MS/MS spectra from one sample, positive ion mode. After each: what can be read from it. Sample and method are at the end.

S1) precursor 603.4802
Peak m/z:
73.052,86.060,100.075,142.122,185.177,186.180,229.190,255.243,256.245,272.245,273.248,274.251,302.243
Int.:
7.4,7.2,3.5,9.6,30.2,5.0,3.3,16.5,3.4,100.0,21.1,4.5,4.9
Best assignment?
Ion formula probably C30H63N6O6+. Eluted at 11.7 min.
Fragment ions: m/z 302.243 C15H32N3O3+; m/z 272.245 C13H30N5O+; m/z 255.243 C15H31N2O+; m/z 142.122 C8H16NO+; m/z 86.060 C4H8NO+
Possible structures for C15H31N3O3 [2M+H]+ (probability): CCCCCCCCCC(=O)NCC(C(C)C)[N+]([O-])=NO (in silico) 0.21; not listed 0.79

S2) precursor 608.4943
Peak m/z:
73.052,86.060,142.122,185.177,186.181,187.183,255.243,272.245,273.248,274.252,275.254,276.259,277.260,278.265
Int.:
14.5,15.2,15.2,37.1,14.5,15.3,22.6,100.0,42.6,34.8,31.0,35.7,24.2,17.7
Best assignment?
Fragments with one fitting formula: 86.060 C4H8NO+. Eluted at 11.9 min.

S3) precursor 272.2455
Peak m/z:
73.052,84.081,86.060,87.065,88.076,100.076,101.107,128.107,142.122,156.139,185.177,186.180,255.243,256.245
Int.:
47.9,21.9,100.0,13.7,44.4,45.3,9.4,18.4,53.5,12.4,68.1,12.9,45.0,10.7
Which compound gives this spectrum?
Fragments with one fitting formula: 101.107 C5H13N2+. Eluted at 11.9 min.

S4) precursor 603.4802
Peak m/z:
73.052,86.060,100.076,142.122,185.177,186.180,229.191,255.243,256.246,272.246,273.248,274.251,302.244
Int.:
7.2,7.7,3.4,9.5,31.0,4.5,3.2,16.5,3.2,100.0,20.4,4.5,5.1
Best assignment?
Ion formula probably C30H63N6O6+. Eluted at 12.1 min.
Fragment ions: m/z 302.244 C15H32N3O3+; m/z 255.243 C15H31N2O+; m/z 142.122 C8H16NO+; m/z 86.060 C4H8NO+
Possible structures for C15H31N3O3 [2M+H]+ (probability): CCCCCCCCCC(=O)NCC(C(C)C)[N+]([O-])=NO (in silico) 0.21; not listed 0.79

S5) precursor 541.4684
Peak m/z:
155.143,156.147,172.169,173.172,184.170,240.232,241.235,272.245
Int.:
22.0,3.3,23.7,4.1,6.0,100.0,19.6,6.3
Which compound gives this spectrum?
Tentative formulas, best first: C30H61N4O4+ (score 0.31, explains 76%). Eluted at 12.2 min.

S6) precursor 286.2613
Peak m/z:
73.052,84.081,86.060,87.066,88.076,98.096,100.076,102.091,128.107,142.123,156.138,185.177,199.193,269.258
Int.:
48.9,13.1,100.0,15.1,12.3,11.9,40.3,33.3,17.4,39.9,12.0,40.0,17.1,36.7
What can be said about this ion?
Fragments with one fitting formula: 86.060 C4H8NO+, 84.081 C5H10N+. Eluted at 12.3 min.

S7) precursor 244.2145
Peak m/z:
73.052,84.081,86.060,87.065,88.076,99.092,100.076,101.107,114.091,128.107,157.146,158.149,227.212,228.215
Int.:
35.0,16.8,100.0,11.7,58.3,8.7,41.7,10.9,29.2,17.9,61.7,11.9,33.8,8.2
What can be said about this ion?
Fragments with one fitting formula: 101.107 C5H13N2+, 99.092 C5H11N2+. Tentative formulas, best first: C11H26N5O+ (score 0.19, explains 80%). Eluted at 12.3 min.

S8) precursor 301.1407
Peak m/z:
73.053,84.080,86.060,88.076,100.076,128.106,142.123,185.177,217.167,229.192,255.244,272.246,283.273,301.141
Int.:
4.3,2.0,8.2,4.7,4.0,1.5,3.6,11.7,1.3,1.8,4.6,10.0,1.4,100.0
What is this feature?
Fragments with one fitting formula: 88.076 C4H10NO+, 86.060 C4H8NO+, 84.080 C5H10N+. Commonly read as 84.080 (lysine or pipecolate immonium), though other structures fit. Eluted at 12.5 min.

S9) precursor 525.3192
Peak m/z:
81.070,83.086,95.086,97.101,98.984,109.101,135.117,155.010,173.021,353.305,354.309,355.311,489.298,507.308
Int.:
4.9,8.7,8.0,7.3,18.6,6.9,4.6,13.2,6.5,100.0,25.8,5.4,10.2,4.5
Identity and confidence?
C25H50O9P+; most likely C25H49O9P as [M+H]+. No structure assigned. Eluted at 12.6 min.
Fragment ions: m/z 507.308 C25H48O8P+ (H2O lost); m/z 489.298 C25H46O7P+ (2 H2O lost); m/z 353.305 C22H41O3+; m/z 173.021 C3H10O6P+; m/z 155.010 C3H8O5P+; m/z 135.117 C10H15+; m/z 109.101 C8H13+; m/z 98.984 H4O4P+; m/z 97.101 C7H13+; m/z 95.086 C7H11+; m/z 83.086 C6H11+; m/z 81.070 C6H9+

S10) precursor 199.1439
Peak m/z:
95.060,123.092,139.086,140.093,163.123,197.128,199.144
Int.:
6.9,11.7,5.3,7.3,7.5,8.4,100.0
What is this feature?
Ion formula probably C10H19N2O2+. Eluted at 12.7 min.
Fragment ions: m/z 199.144 C10H19N2O2+ precursor; m/z 163.123 C10H15N2+ (2 H2O lost); m/z 139.086 C7H11N2O+ (C3H8O lost); m/z 123.092 C7H11N2+ (C3H8O2 lost); m/z 95.060 C5H7N2+

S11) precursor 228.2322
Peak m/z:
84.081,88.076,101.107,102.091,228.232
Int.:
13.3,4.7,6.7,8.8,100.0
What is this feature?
C14H30NO+; most likely C14H29NO as [M+H]+. No structure assigned. Eluted at 12.7 min.
Fragment ions: m/z 228.232 C14H30NO+ precursor; m/z 102.091 C5H12NO+; m/z 88.076 C4H10NO+; m/z 84.081 C5H10N+
Possible structures for C14H29NO [M+H]+ (probability): Tetradecanamide, CCCCCCCCCCCCCC(N)=O 0.34; not listed 0.66

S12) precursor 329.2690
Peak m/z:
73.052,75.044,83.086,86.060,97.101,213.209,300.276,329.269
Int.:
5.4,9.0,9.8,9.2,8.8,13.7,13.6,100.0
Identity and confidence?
Composition C19H37O4+; not identified further. A better scan would help confirm this. Eluted at 12.8 min.

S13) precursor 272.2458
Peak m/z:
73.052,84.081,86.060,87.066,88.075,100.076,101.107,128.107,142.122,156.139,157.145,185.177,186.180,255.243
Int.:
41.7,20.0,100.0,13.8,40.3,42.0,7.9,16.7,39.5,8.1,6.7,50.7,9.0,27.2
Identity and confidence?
Fragments with one fitting formula: 101.107 C5H13N2+. Eluted at 12.9 min.

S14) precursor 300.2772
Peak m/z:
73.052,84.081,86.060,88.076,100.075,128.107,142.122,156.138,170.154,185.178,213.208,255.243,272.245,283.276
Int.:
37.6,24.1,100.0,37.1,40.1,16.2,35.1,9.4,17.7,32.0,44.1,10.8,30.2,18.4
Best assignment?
Precursor loses C2H4 to 272.245. Fragments with one fitting formula: 88.076 C4H10NO+, 86.060 C4H8NO+, 84.081 C5H10N+. Commonly read as 84.081 (lysine or pipecolate immonium), though other structures fit. Eluted at 13.0 min.

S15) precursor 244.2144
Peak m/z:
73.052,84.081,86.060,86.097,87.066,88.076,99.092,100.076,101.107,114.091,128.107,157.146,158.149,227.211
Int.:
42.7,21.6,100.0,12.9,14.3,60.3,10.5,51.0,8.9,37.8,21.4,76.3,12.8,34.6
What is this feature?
Fragments with one fitting formula: 101.107 C5H13N2+, 99.092 C5H11N2+. Tentative formulas, best first: C11H26N5O+ (score 0.18, explains 88%). Eluted at 13.0 min.

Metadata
Organism or sample type: Burkholderia cenocepacia
Acquired on: impact II
Preparation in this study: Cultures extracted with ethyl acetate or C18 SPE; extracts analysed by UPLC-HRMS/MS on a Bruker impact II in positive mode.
Extract: ethyl acetate
Genotype: wild type
Medium: M9 minimal medium
Method: positive mode, impact II
Strain: K56-2
Study: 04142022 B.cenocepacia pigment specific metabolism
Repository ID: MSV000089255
